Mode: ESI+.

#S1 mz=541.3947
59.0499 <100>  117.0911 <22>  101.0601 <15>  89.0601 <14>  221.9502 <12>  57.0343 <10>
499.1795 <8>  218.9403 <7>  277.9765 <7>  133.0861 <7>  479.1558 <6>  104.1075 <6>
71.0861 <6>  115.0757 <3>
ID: [M+H]+ of C27H56O10; probably PPG (9), CC(O)COC(C)COC(C)COC(C)COC(C)COC(C)COC(C)COC(C)COC(C)CO or a near isomer. Likely class: Organooxygen compounds. (p = 0.77). RT 28.0 min.
Annotated peaks: 133.0861 = C6H13O3+; 117.0911 = C6H13O2+; 101.0601 = C5H9O2+; 89.0601 = C4H9O2+; 71.0861 = C5H11+; 59.0499 = C3H7O+; 57.0343 = C3H5O+
Candidates for C27H56O10 [M+H]+, with the chance of each: PPG (9), CC(O)COC(C)COC(C)COC(C)COC(C)COC(C)COC(C)COC(C)COC(C)CO (50%); something else (50%)

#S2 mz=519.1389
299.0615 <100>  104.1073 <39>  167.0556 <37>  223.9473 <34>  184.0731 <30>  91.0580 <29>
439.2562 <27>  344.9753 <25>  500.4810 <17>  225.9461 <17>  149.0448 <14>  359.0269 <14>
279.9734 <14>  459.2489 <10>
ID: Reads as metal adduct ion. A better scan would help confirm this. (p = 0.79). RT 27.9 min.

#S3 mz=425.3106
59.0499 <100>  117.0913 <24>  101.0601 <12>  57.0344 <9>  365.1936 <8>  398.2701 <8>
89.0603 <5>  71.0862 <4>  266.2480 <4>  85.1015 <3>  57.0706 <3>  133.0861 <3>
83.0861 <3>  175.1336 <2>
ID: [M+H]+ of C21H44O8, probably PPG (7), CC(O)COC(C)COC(C)COC(C)COC(C)COC(C)COC(C)CO. (p = 0.71). RT 28.1 min.
Annotated peaks: 117.0913 = C6H13O2+; 101.0601 = C5H9O2+; 89.0603 = C4H9O2+ (*COC(C)CO); 71.0862 = C5H11+; 59.0499 = C3H7O+; 57.0344 = C3H5O+
Candidates for C21H44O8 [M+H]+, with the chance of each: PPG (7), CC(O)COC(C)COC(C)COC(C)COC(C)COC(C)COC(C)CO (71%); something else (29%)

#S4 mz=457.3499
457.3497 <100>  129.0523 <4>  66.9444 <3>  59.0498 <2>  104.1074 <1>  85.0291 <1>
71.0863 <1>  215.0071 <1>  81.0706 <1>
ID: Fragments with one fitting formula: 104.1074 C5H14NO+, 85.0291 C4H5O2+, 81.0706 C6H9+, 71.0863 C5H11+, 59.0498 C3H7O+. RT 28.0 min.

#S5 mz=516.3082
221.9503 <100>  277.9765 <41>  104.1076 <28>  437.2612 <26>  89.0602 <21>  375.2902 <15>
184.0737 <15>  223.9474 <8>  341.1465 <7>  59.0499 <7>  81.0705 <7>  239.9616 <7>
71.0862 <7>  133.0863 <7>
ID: Mass differences fit C2H8NO4P to 375.2902. Fragments with one fitting formula: 133.0863 C6H13O3+, 104.1076 C5H14NO+, 89.0602 C4H9O2+, 81.0705 C6H9+, 71.0862 C5H11+, 59.0499 C3H7O+. RT 28.1 min.

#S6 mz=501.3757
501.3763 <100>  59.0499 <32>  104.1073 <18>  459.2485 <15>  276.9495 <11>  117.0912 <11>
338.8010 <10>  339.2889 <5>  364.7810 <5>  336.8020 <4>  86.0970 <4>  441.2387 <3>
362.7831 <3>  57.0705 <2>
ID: Fragments with one fitting formula: 117.0912 C6H13O2+, 104.1073 C5H14NO+, 86.0970 C5H12N+, 57.0705 C4H9+. RT 27.9 min.

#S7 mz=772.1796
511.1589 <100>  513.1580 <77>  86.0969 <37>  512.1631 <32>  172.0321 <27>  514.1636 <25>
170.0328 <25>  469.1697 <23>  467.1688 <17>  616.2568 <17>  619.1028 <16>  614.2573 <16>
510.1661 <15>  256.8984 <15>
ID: Fragments with one fitting formula: 86.0969 C5H12N+. RT 28.0 min.

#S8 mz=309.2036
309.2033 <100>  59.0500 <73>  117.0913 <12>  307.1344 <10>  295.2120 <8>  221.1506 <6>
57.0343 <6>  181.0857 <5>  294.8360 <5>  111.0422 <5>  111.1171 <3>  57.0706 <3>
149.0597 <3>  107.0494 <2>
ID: [M+Na]+ of C16H30O4; best candidate, uncertain: 2,2,4-Trimethyl-1,3-pentadienol diisobutyrate, CC(C)C(=O)OCC(C)(C)C(OC(=O)C(C)C)C(C)C. (p = 0.52). RT 28.0 min.
Annotated peaks: 309.2033 = precursor; 117.0913 = C6H13O2+; 111.1171 = C8H15+; 111.0422 = C4H8NaO2+; 59.0500 = C3H7O+; 57.0706 = C4H9+; 57.0343 = C3H5O+
Candidates for C16H30O4 [M+Na]+, with the chance of each: 2,2,4-Trimethyl-1,3-pentadienol diisobutyrate, CC(C)C(=O)OCC(C)(C)C(OC(=O)C(C)C)C(C)C (52%); something else (48%)

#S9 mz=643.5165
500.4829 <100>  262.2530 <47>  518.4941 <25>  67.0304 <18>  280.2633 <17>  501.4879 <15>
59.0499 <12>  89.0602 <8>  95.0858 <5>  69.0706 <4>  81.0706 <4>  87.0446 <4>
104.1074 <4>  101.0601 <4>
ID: [M+H]+ of C36H71N2O5P; a weak lead is CCCCCCCCCC=CCCC=CC(O)C(COP(=O)(O)CCN)NC(=O)CCCCCCCCCCCCCCC or something close to it. (p = 0.52). RT 28.1 min.
Annotated peaks: 518.4941 = C34H64NO2+; 500.4829 = C34H62NO+; 262.2530 = C18H32N+; 95.0858 = C7H11+; 81.0706 = C6H9+; 69.0706 = C5H9+; 59.0499 = C3H7O+
Candidates for C36H71N2O5P [M+H]+, with the chance of each: CCCCCCCCCC=CCCC=CC(O)C(COP(=O)(O)CCN)NC(=O)CCCCCCCCCCCCCCC (37%); something else (63%)

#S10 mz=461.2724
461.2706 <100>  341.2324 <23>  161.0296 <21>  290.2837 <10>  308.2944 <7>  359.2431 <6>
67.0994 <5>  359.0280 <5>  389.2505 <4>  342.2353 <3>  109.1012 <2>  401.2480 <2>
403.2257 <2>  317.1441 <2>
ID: Fragments with one fitting formula: 109.1012 C8H13+. RT 28.1 min.

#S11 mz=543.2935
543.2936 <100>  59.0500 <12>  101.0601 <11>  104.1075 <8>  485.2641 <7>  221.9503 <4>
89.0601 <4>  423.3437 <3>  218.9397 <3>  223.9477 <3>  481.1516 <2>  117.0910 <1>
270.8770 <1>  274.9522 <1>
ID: Fragments with one fitting formula: 117.0910 C6H13O2+, 104.1075 C5H14NO+, 101.0601 C5H9O2+, 89.0601 C4H9O2+. RT 28.1 min.

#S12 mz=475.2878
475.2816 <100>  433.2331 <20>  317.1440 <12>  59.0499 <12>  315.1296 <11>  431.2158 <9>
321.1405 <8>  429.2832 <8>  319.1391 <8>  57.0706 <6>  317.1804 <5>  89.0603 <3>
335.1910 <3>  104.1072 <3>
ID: Mass differences fit CH2O2 to 429.2832. Fragments with one fitting formula: 104.1072 C5H14NO+, 89.0603 C4H9O2+, 57.0706 C4H9+. RT 28.1 min.

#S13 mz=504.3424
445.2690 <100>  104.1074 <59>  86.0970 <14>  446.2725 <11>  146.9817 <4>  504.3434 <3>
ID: Tentatively the lipid LPC O-16:0 (C24H52NO6P, [M+Na]+). (p = 0.64). RT 28.0 min.
Annotated peaks: 504.3434 = precursor; 445.2690 = C21H43NaO6P+; 146.9817 = C2H5NaO4P+; 104.1074 = C5H14NO+; 86.0970 = C5H12N+

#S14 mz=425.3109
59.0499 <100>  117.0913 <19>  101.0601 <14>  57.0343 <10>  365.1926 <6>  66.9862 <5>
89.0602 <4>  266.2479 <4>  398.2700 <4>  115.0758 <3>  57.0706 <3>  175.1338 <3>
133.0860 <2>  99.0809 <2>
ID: [M+H]+ of C21H44O8, probably PPG (7), CC(O)COC(C)COC(C)COC(C)COC(C)COC(C)COC(C)CO. Likely class: Organooxygen compounds. (p = 0.71). RT 28.0 min.
Annotated peaks: 117.0913 = C6H13O2+; 101.0601 = C5H9O2+; 89.0602 = C4H9O2+ (*COC(C)CO); 59.0499 = C3H7O+; 57.0343 = C3H5O+
Candidates for C21H44O8 [M+H]+, with the chance of each: PPG (7), CC(O)COC(C)COC(C)COC(C)COC(C)COC(C)COC(C)CO (71%); something else (29%)

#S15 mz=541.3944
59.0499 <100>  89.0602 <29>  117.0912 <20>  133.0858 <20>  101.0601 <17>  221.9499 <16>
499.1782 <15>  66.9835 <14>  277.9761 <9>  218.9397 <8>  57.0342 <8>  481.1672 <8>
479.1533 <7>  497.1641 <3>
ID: [M+H]+ of C27H56O10; probably PPG (9), CC(O)COC(C)COC(C)COC(C)COC(C)COC(C)COC(C)COC(C)COC(C)CO or a near isomer. (p = 0.77). RT 28.1 min.
Annotated peaks: 133.0858 = C6H13O3+; 117.0912 = C6H13O2+; 101.0601 = C5H9O2+; 89.0602 = C4H9O2+; 59.0499 = C3H7O+; 57.0342 = C3H5O+
Candidates for C27H56O10 [M+H]+, with the chance of each: PPG (9), CC(O)COC(C)COC(C)COC(C)COC(C)COC(C)COC(C)COC(C)COC(C)CO (49%); something else (51%)

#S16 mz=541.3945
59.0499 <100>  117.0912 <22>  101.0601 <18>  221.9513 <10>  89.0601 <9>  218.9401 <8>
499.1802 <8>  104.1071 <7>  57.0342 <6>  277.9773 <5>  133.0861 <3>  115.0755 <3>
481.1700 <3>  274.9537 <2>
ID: [M+H]+ of C27H56O10; probably PPG (9), CC(O)COC(C)COC(C)COC(C)COC(C)COC(C)COC(C)COC(C)COC(C)CO or a near isomer. (p = 0.77). RT 27.9 min.
Annotated peaks: 117.0912 = C6H13O2+; 101.0601 = C5H9O2+; 89.0601 = C4H9O2+; 59.0499 = C3H7O+; 57.0342 = C3H5O+
Candidates for C27H56O10 [M+H]+, with the chance of each: PPG (9), CC(O)COC(C)COC(C)COC(C)COC(C)COC(C)COC(C)COC(C)COC(C)CO (50%); something else (50%)

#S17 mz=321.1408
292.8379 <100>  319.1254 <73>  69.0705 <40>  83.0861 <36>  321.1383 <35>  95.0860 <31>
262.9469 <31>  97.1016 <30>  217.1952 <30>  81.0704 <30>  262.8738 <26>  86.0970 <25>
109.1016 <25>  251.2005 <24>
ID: Fragments with one fitting formula: 109.1016 C8H13+, 97.1016 C7H13+, 95.0860 C7H11+, 86.0970 C5H12N+, 83.0861 C6H11+, 81.0704 C6H9+, 69.0705 C5H9+. RT 27.9 min.

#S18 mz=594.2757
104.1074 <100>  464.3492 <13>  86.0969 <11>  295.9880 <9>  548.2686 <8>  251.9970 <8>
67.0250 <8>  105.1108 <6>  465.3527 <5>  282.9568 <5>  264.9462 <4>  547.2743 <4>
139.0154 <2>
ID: Fragments with one fitting formula: 104.1074 C5H14NO+, 86.0969 C5H12N+. RT 28.1 min.

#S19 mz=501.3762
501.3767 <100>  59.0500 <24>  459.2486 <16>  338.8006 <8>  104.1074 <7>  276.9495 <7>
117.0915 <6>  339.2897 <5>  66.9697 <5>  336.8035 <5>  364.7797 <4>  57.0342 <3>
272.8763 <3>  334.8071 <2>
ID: Best ion formula, uncertain: C26H54NaO7+. Another ion of the same compound would help confirm this. RT 28.0 min.

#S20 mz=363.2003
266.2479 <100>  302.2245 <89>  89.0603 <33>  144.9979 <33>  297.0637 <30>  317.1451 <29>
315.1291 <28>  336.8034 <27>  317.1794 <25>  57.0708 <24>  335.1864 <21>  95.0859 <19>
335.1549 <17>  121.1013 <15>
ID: Fragments with one fitting formula: 121.1013 C9H13+, 95.0859 C7H11+, 89.0603 C4H9O2+. RT 28.0 min.

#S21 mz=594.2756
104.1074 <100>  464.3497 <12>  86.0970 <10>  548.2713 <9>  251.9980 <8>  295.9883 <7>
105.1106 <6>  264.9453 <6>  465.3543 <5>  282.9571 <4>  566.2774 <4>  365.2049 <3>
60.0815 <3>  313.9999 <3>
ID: Fragments with one fitting formula: 104.1074 C5H14NO+, 86.0970 C5H12N+. RT 27.9 min.

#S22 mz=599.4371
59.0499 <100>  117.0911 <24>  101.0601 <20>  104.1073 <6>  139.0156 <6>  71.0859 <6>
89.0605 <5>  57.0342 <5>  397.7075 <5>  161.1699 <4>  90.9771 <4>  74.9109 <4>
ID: [M+H]+ of C30H62O11; a weak lead is CC(O)COC(C)COC(C)COC(C)COC(C)COCC(C)OCC(C)OCC(C)OCC(C)OCC(C)O or something close to it. (p = 0.52). RT 28.0 min.
Annotated peaks: 117.0911 = C6H13O2+; 101.0601 = C5H9O2+; 89.0605 = C4H9O2+; 71.0859 = C5H11+; 59.0499 = C3H7O+; 57.0342 = C3H5O+
Candidates for C30H62O11 [M+H]+, with the chance of each: PPG (10), CC(O)COC(C)COC(C)COC(C)COC(C)COC(C)COC(C)COC(C)COC(C)COC(C)CO (30%); CC(O)COC(C)COC(C)COC(C)COC(C)COCC(C)OCC(C)OCC(C)OCC(C)OCC(C)O (13%); something else (57%)

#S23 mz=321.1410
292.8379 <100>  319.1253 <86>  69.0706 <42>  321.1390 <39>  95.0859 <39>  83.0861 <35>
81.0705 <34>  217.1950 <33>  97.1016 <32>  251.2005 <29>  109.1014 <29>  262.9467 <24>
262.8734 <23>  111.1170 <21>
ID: Fragments with one fitting formula: 111.1170 C8H15+, 109.1014 C8H13+, 97.1016 C7H13+, 95.0859 C7H11+, 83.0861 C6H11+, 81.0705 C6H9+, 69.0706 C5H9+. RT 28.0 min.

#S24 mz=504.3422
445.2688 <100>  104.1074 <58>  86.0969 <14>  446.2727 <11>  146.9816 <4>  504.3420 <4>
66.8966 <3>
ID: Ion formula C24H52NNaO6P+; adduct and structure open. RT 28.1 min.

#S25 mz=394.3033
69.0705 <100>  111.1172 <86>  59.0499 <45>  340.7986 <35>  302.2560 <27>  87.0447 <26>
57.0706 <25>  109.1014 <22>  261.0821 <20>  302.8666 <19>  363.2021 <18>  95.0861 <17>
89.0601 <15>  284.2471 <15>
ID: Best ion formula, uncertain: C24H41O4+. The selected precursor is its M+1 isotope peak. (p = 0.86). RT 28.1 min.

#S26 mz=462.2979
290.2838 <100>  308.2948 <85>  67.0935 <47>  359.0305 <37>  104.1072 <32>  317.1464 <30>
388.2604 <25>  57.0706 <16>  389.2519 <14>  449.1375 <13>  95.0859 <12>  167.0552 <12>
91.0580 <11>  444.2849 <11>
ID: Best ion formula, uncertain: C23H45NO6P+. RT 27.9 min.

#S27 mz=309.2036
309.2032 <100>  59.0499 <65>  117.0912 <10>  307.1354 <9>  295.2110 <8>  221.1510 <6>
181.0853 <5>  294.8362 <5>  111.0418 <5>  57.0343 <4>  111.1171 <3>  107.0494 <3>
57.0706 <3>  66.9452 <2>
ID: [M+Na]+ of C16H30O4; best candidate, uncertain: 2,2,4-Trimethyl-1,3-pentadienol diisobutyrate, CC(C)C(=O)OCC(C)(C)C(OC(=O)C(C)C)C(C)C. (p = 0.52). RT 28.2 min.
Annotated peaks: 309.2032 = precursor; 117.0912 = C6H13O2+; 111.1171 = C8H15+; 111.0418 = C4H8NaO2+; 107.0494 = C7H7O+; 59.0499 = C3H7O+; 57.0706 = C4H9+; 57.0343 = C3H5O+
Candidates for C16H30O4 [M+Na]+, with the chance of each: 2,2,4-Trimethyl-1,3-pentadienol diisobutyrate, CC(C)C(=O)OCC(C)(C)C(OC(=O)C(C)C)C(C)C (52%); something else (48%)

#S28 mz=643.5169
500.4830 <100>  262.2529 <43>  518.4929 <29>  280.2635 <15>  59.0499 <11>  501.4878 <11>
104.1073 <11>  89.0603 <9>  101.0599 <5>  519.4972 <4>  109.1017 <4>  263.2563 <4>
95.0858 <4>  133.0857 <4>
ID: [M+H]+ of C36H71N2O5P; a weak lead is CCCCCCCCCC=CCCC=CC(O)C(COP(=O)(O)CCN)NC(=O)CCCCCCCCCCCCCCC or something close to it. Likely class: Sphingolipids. (p = 0.52). RT 28.2 min.
Annotated peaks: 500.4830 = C34H62NO+; 262.2529 = C18H32N+; 104.1073 = C5H14NO+; 101.0599 = C5H9O2+; 59.0499 = C3H7O+
Candidates for C36H71N2O5P [M+H]+, with the chance of each: CCCCCCCCCC=CCCC=CC(O)C(COP(=O)(O)CCN)NC(=O)CCCCCCCCCCCCCCC (37%); something else (63%)

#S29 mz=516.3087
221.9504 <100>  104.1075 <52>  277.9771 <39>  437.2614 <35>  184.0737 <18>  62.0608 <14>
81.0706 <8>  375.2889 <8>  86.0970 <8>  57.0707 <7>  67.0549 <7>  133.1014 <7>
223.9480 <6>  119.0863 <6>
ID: Fragments with one fitting formula: 133.1014 C10H13+, 119.0863 C9H11+, 104.1075 C5H14NO+, 86.0970 C5H12N+, 81.0706 C6H9+, 67.0549 C5H7+, 62.0608 C2H8NO+. RT 28.0 min.

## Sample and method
Organism: Bathymodiolus childressi
Instrument: Q Exactive
Preparation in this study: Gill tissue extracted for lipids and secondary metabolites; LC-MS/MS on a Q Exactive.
Material: gill tissue
Project: Bathymodiolus comp
